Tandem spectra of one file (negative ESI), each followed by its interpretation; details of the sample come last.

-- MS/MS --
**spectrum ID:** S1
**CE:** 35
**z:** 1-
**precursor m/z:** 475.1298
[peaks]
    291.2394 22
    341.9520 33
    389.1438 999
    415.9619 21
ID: Formula candidates: C29H19N2O5- (score 0.49, explains 44%). It comes off at 14.7 min.

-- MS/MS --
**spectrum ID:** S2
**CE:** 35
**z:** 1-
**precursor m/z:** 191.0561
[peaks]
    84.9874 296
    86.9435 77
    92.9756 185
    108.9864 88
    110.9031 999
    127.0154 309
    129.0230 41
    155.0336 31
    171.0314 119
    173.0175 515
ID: Tentative composition C7H11O6-. Much of the strong signal is not assigned to this ion. The spectrum may be mixed. It comes off at 14.8 min.

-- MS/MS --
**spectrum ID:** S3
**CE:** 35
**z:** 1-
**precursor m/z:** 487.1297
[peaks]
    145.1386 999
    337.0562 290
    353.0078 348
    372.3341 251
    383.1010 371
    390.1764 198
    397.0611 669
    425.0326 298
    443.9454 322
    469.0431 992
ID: Tentative composition C17H27O16-. Another ion of the same compound would help confirm this. Much of the strong signal is not assigned to this ion. It comes off at 14.9 min.

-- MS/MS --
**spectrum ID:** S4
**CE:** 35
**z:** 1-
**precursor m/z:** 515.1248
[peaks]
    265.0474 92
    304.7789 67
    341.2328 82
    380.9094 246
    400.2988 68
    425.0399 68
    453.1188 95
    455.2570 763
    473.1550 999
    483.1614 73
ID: Tentative composition C18H27O17-. Another ion of the same compound would help confirm this. Much of the strong signal is not assigned to this ion. It comes off at 14.9 min.

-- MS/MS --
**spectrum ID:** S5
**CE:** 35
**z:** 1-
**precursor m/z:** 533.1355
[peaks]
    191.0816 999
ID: Tentative composition C18H29O18-. A better scan would help confirm this. Much of the strong signal is not assigned to this ion. It comes off at 14.9 min.

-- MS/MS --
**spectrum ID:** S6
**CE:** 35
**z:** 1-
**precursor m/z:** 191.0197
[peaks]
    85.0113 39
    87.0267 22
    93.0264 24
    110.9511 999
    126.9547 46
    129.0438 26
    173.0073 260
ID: Tentative composition C6H7O7-. A better scan would help confirm this. Much of the strong signal is not assigned to this ion. The spectrum may be mixed. It comes off at 15.0 min.

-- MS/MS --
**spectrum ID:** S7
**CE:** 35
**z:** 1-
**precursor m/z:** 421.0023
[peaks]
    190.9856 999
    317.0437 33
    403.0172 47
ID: Formula candidates: C13H15N2O8P2S- (score 0.09, explains 80%). It comes off at 15.1 min.

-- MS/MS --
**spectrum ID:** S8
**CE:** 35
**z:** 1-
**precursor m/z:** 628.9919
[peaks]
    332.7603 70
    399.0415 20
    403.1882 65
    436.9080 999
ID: Likely inorganic or metal-containing ion. It comes off at 15.4 min.

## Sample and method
Listed for the study as a whole: Petroselinum crispum, blank sample
Instrument: LTQ-FT (Thermo Fisher Scientific)
Sample: organism: Petroselinum crispum; treatment: greenhouse grown; cultivar: Paramount; tissue: shoot
Data set: LC-MS analysis of parsley
Accession: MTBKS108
